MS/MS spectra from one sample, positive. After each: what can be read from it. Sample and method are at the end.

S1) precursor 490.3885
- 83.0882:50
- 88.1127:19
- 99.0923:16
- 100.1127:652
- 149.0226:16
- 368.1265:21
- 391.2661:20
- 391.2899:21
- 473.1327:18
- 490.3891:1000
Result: Ion C30H52NO4+, likely [M+H]+ of C30H51NO4; structure open. This scan alone may not settle the call. Retention time: 464 s.
Annotated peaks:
- 490.3891: C30H52NO4+ (precursor)
- 100.1127: C6H14N+

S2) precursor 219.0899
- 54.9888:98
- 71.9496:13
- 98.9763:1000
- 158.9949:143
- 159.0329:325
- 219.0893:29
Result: Reads as metal adduct ion. Retention time: 468 s.

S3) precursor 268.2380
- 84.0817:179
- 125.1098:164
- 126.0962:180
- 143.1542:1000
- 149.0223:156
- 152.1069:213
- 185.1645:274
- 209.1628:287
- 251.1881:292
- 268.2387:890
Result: Candidate ion formulas, none certain: C15H30N3O+ (38% of fragment height). Small ions: 143.1542 C8H19N2+, 84.0817 C5H10N+. Possible markers: 84.0817 (lysine or pipecolate immonium). Retention time: 468 s.

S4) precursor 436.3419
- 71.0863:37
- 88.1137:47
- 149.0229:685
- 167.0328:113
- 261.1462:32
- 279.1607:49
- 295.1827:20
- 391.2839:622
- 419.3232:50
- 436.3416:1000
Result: Ion formula C26H46NO4+; adduct and structure open. Likely class: Benzene and substituted derivatives. This scan alone may not settle the call. Retention time: 469 s.
Annotated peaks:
- 436.3416: C26H46NO4+ (precursor)
- 391.2839: C24H39O4+ loss of C2H7N
- 279.1607: C16H23O4+
- 149.0229: C8H5O3+
- 71.0863: C5H11+

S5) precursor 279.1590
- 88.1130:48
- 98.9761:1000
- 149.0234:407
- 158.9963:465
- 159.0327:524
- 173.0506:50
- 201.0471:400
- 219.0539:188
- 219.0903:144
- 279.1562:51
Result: Likely calcium adduct ion: CaC10H27N2O4+. Retention time: 471 s.

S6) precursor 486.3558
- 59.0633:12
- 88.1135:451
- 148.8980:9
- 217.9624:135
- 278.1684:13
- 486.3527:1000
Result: Tentative composition C28H49NNaO4+. Another ion of the same compound would help confirm this. Retention time: 472 s.

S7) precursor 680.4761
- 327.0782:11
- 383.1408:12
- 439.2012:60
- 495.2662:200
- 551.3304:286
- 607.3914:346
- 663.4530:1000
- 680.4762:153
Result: [M+NH4]+ of C42H63O4P, probably Tris(2,4-di-tert-butylphenyl)phosphate, CC(C)(C)c1ccc(OP(=O)(Oc2ccc(C(C)(C)C)cc2C(C)(C)C)Oc2ccc(C(C)(C)C)cc2C(C)(C)C)c(C(C)(C)C)c1. Likely class: Organic phosphoric acids and derivatives. Retention time: 474 s.
Possible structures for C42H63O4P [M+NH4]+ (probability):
- Tris(2,4-di-tert-butylphenyl)phosphate, CC(C)(C)c1ccc(OP(=O)(Oc2ccc(C(C)(C)C)cc2C(C)(C)C)Oc2ccc(C(C)(C)C)cc2C(C)(C)C)c(C(C)(C)C)c1: 73%
- tris(3,5-ditert-butylphenyl) phosphate, CC(C)(C)c1cc(OP(=O)(Oc2cc(C(C)(C)C)cc(C(C)(C)C)c2)Oc2cc(C(C)(C)C)cc(C(C)(C)C)c2)cc(C(C)(C)C)c1: 4%
- something else: 23%
Annotated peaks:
- 680.4762: C42H67NO4P+ (precursor)
- 663.4530: C42H64O4P+ loss of NH3
- 607.3914: C38H56O4P+ loss of C4H11N
- 551.3304: C34H48O4P+
- 495.2662: C30H40O4P+
- 439.2012: C26H32O4P+

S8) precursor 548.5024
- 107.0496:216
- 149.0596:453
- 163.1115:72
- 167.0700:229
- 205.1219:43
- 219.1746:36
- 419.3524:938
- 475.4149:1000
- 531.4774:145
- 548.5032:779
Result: [M+NH4]+ of C35H62O3; probably Irganox 1076, CCCCCCCCCCCCCCCCCCOC(=O)CCc1cc(C(C)(C)C)c(O)c(C(C)(C)C)c1 or a near isomer. Likely class: Fatty Acyls. Retention time: 486 s.
Possible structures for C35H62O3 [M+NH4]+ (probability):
- Irganox 1076, CCCCCCCCCCCCCCCCCCOC(=O)CCc1cc(C(C)(C)C)c(O)c(C(C)(C)C)c1: 39%
- octadecyl 3-(2,3-ditert-butyl-4-hydroxyphenyl)propanoate, CCCCCCCCCCCCCCCCCCOC(=O)CCc1ccc(O)c(C(C)(C)C)c1C(C)(C)C: 3%
- something else: 58%
Annotated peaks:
- 548.5032: C35H66NO3+ (precursor)
- 531.4774: C35H63O3+ loss of NH3
- 475.4149: C31H55O3+ loss of C4H11N
- 419.3524: C27H47O3+
- 205.1219: C13H17O2+
- 167.0700: C9H11O3+
- 163.1115: C11H15O+
- 149.0596: C9H9O2+
- 107.0496: C7H7O+

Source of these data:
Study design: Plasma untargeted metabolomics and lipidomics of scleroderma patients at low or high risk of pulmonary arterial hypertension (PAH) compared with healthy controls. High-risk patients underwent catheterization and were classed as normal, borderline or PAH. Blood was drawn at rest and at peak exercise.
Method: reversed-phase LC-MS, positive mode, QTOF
Run type: standard
Material: lipid standards
Dataset: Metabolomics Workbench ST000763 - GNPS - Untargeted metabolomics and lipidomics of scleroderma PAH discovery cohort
